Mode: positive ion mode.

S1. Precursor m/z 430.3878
# below 25%
85.0255 86.0311 91.0512 109.0957 111.1148 125.9278 145.0638 159.0796 165.0466 170.1159 [C9H16NO2+] 173.0348 176.0655 178.0812 187.1086 199.0089 262.1616 268.9512 282.1760 307.1133 311.3412 314.3914 323.1396 355.2189 358.1999 393.3288 428.3720
# above 25% of base peak
311.2930 [C20H39O2+ loss of C5H13NO2] 312.2995
Which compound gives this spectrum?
Ion formula probably C25H52NO4+. This scan alone may not settle the call. RT 8.0 min.

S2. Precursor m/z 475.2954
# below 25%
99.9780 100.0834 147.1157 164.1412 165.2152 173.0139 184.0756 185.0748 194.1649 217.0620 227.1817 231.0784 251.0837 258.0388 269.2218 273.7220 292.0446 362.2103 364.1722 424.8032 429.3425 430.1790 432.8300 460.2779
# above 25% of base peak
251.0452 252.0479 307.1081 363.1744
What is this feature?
Ion formula probably C28H44O4P+. This scan alone may not settle the call. RT 8.3 min.

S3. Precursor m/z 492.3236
# below 25%
105.0693 [C8H9+] 135.0782 158.0108 160.1193 165.0491 173.0296 175.0173 175.1488 [C13H19+] 184.0729 216.0586 222.1493 227.1817 252.0472 253.0562 261.1134 270.0771 290.2503 308.1125 325.2119 350.1754 364.1742 420.2569 435.2568 477.3427
# above 25% of base peak
185.0792 251.0469 307.1076 [C16H20O4P+ loss of C12H27N] 363.1695 [C20H28O4P+ loss of C8H19N]
What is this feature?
Ion formula probably C28H47NO4P+. Another ion of the same compound would help confirm this. RT 8.3 min.

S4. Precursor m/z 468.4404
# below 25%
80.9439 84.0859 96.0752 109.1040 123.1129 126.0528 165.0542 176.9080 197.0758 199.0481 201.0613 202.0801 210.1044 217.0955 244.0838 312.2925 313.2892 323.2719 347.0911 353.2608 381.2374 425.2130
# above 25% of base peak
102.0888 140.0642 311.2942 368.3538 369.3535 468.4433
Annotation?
Ion formula probably C29H58NO3+. RT 8.4 min.

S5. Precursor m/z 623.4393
# below 25%
99.0797 [C6H11O+] 125.0028 135.0067 139.1096 152.0756 156.0828 177.1024 186.0824 201.1291 207.0185 261.2197 [C18H29O+] 293.2146 309.2248 314.2824 [C22H36N+] 344.1903 345.2458 353.2674 [C21H37O4+] 375.2185 394.1891 413.2839 477.3822 535.3295 568.3448 579.4785 580.2540 623.4309 [precursor]
# above 25% of base peak
184.0714 185.0739
Which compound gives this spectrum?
Ion C31H64N2O8P+, likely [M+NH4]+ of C31H60NO8P; structure open. RT 8.5 min.

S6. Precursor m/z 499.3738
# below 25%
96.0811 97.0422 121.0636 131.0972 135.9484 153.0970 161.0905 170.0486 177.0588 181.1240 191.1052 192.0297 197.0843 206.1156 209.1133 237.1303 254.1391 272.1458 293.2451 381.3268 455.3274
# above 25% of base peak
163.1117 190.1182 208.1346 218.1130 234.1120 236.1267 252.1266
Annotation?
Low-mass fragments fit 161.0905 C6H13N2O3+, 96.0811 C6H10N+. RT 8.8 min.

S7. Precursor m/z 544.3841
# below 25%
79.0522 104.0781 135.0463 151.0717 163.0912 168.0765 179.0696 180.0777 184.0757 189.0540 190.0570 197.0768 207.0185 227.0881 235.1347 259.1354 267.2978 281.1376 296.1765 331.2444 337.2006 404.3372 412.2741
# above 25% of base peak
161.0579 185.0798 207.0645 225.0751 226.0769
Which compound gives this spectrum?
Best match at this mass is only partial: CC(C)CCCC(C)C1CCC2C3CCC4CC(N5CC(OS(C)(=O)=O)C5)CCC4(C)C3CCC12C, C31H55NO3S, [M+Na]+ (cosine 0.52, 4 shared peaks). RT 9.4 min.

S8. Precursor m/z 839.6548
# below 25%
86.0920 90.1015 96.9874 97.0638 [C6H9O+] 132.0984 145.0854 [C7H13O3+] 145.9943 174.1270 [C12H16N+] 353.1914 [C26H25O+] 517.3932 631.6157 652.1426 652.6109 653.6133 655.5865 776.5931 [C46H83NO6P+ loss of C2H9NO] 777.6020 778.6028 [C46H85NO6P+ loss of C2H7NO] 779.6088 [C45H84N2O6P+ loss of C3H8O] 782.6086 [C45H85NO7P+ loss of C3H7N] 783.4709 823.5362 835.6674 836.6771 837.6672 839.6552 [precursor]
# above 25% of base peak
184.0714 780.5904 [C45H83NO7P+ loss of C3H9N]
Annotation?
Tentatively the lipid PC O-40:5 (C48H88NO7P, [M+NH4]+). This scan alone may not settle the call. RT 9.4 min.

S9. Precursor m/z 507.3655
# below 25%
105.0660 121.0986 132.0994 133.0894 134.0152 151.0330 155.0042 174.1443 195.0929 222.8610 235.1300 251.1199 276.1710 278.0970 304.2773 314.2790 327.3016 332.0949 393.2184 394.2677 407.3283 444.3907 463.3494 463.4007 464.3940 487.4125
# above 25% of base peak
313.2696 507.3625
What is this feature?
Losses from the precursor: C6H12O6 to 327.3016. RT 9.7 min.

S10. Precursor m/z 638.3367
# below 25%
215.1418 [C15H19O+] 224.0535 241.0603 [C11H14O4P+] 269.1476 278.1329 280.1185 317.1873 336.1776 353.2046 381.2760 397.0527 423.2831 433.1519 [C19H31O7P2+] 453.1227 [C21H27O7P2+ loss of C12H27N] 454.1259 477.3179 510.1881 511.1864 566.2549 567.2538 622.3093
# above 25% of base peak
223.0503 271.2054 [C19H27O+] 279.1133 335.1782 509.1856 [C25H35O7P2+ loss of C8H19N] 565.2454 [C29H43O7P2+ loss of C4H11N] 621.3094 [C33H51O7P2+ loss of NH3]
Best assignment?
[M+NH4]+ of C33H50O7P2; best candidate, uncertain: CC(C)(C)c1ccc(OP2OCC3(CO2)COP(=O)(Oc2ccc(C(C)(C)C)cc2C(C)(C)C)OC3)c(C(C)(C)C)c1. RT 9.8 min.
Possible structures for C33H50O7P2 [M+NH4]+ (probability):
- CC(C)(C)c1ccc(OP2OCC3(CO2)COP(=O)(Oc2ccc(C(C)(C)C)cc2C(C)(C)C)OC3)c(C(C)(C)C)c1, p=0.51
- something else, p=0.49

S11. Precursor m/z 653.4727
# below 25%
85.0602 101.0699 [C4H9N2O+] 102.0669 107.0086 120.0791 [C8H10N+] 157.0801 200.1448 201.1244 [C9H17N2O3+] 219.1364 [C14H19O2+] 228.1395 [C15H18NO+] 246.1767 247.1386 256.1320 [C16H18NO2+] 264.2643 265.1455 275.1453 293.1555 297.2687 334.1619 [C18H24NO5+] 339.2806 [C23H35N2+] 353.1826 366.2201 462.3496 650.4922
# above 25% of base peak
246.1462 [C15H20NO2+] 274.1439 [C16H20NO3+] 292.1539 [C16H22NO4+] 310.1645 [C16H24NO5+]
Which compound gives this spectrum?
Ion formula probably C36H65N2O8+. RT 9.9 min.

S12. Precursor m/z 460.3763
# below 25%
121.0922 124.0833 125.0708 132.0962 154.0851 [C8H12NO2+] 154.1270 171.0638 171.1366 [C10H19O2+] 180.1406 235.0541 248.8244 272.1526 307.1032 314.1944 360.0122 394.1813 418.9018 419.3403 420.3452 423.3669 437.2046 440.2982 453.2517 457.1535 457.3533 458.3528
# above 25% of base peak
418.3292 [C24H45NNaO3+ loss of C3H6] 460.3756 [precursor]
Best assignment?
Ion formula probably C27H51NNaO3+. Another ion of the same compound would help confirm this. RT 10.0 min.

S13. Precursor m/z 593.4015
# below 25%
94.0614 166.0851 167.0720 177.0519 [C8H10NaO3+] 193.0506 195.0630 211.0572 [C8H12NaO5+] 213.0732 214.0760 214.1142 276.1546 277.1465 282.1561 287.1465 305.1692 [C16H26NaO4+] 306.2397 309.3213 310.3035 421.2574 [C22H38NaO6+ loss of C10H20O2] 479.2604 [C24H40NaO8+ loss of C8H18] 480.2733 481.2784 [C24H42NaO8+ loss of C8H16] 482.2742 531.3641 533.3770 [C30H54NaO6+ loss of C2H4O2] 534.3849
# above 25% of base peak
591.3871 593.4005 [precursor]
Annotation?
Ion formula C32H58NaO8+; adduct and structure open. This scan alone may not settle the call. RT 10.2 min.

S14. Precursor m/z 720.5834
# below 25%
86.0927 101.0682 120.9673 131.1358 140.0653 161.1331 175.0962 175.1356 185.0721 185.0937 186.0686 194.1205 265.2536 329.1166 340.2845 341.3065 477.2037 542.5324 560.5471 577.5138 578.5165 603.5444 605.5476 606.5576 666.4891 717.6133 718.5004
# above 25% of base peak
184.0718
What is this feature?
Tentative formulas, best first: C40H83NO7P+, score 0.17. RT 10.2 min.

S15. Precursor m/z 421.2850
# below 25%
93.0654 [C2H9N2O2+] 94.9717 108.0415 119.9747 149.0229 156.1399 171.1964 191.0311 194.0542 197.0760 223.0861 224.0715 [C14H10NO2+ loss of C13H27N] 227.9466 235.0890 239.0836 239.9987 249.0767 250.0847 [C16H12NO2+ loss of C11H25N] 250.9107 262.0878 308.1532 309.1633 350.1976 351.2031 378.3206 421.2831 [precursor]
# above 25% of base peak
251.0806 [C15H11N2O2+ loss of C12H26] 252.0838
Identity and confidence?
Ion C27H37N2O2+, likely [M+H]+ of C27H36N2O2; structure open. Class: Anthracenes. RT 10.3 min.
Possible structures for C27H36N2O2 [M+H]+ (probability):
- 1-(2-ethylhexylamino)-4-(pentylamino)anthracene-9,10-dione, CCCCCNc1ccc(NCC(CC)CCCC)c2c1C(=O)c1ccccc1C2=O, p=0.38
- CCCCC(CC)CNc1ccc(NCCC(C)C)c2c1C(=O)c1ccccc1C2=O, p=0.15
- something else, p=0.47

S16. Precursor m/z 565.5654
# below 25%
107.0807 [C3H11N2O2+] 142.0771 147.0845 185.1264 [C9H17N2O2+] 213.1120 216.8544 251.2667 264.7917 299.3052 [C18H39N2O+] 299.3327 299.3407 [C19H43N2+] 300.3052 308.1526 311.3122 312.3156 328.0072 328.3406 356.0703 364.1806 426.3959 471.3040 563.4445
# above 25% of base peak
281.2994 282.2794 [C18H36NO+] 283.2819 309.3222 310.3084 [C20H40NO+] 327.3349 [C20H43N2O+]
Best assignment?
[M+H]+ of C36H72N2O2; probably N-[2-(hexadecanoylamino)ethyl]octadecanamide, CCCCCCCCCCCCCCCCCC(=O)NCCNC(=O)CCCCCCCCCCCCCCC or a near isomer. This scan alone may not settle the call. RT 10.4 min.
Possible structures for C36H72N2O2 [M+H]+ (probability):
- N-[2-(hexadecanoylamino)ethyl]octadecanamide, CCCCCCCCCCCCCCCCCC(=O)NCCNC(=O)CCCCCCCCCCCCCCC, p=0.73
- something else, p=0.27

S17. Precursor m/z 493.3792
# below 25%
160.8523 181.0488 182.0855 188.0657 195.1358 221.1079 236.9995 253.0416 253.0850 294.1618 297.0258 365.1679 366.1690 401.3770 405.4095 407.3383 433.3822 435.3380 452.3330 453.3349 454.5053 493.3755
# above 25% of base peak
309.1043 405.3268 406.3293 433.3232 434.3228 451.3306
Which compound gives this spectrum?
Losses from the precursor: C3H6 to 451.3306. RT 10.4 min.

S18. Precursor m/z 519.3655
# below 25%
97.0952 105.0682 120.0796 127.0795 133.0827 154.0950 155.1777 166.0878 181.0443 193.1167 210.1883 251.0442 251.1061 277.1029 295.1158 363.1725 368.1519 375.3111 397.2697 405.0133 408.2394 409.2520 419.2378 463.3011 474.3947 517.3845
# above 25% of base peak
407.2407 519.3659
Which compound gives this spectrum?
Losses from the precursor: C4H8 to 463.3011. Low-mass fragments fit 155.1777 C11H23+. RT 10.4 min.

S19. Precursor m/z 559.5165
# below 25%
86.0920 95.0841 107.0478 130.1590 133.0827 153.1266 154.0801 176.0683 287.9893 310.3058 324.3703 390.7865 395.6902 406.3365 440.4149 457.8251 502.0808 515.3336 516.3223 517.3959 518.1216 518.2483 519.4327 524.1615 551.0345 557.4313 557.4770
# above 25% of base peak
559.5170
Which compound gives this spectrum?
Ion formula C34H68N2NaO2+; adduct and structure open. Another ion of the same compound would help confirm this. RT 10.5 min.

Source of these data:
Source given for the study: Homo sapiens
Instrument: maXis
Preparation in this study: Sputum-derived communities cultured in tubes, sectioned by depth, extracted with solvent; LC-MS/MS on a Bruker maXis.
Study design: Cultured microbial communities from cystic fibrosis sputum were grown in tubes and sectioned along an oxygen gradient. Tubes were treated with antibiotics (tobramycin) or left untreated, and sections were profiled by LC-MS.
Treatment: untreated
Material: sputum culture section
Title: 3D WinCF Tubes
Tags: cystic fibrosis
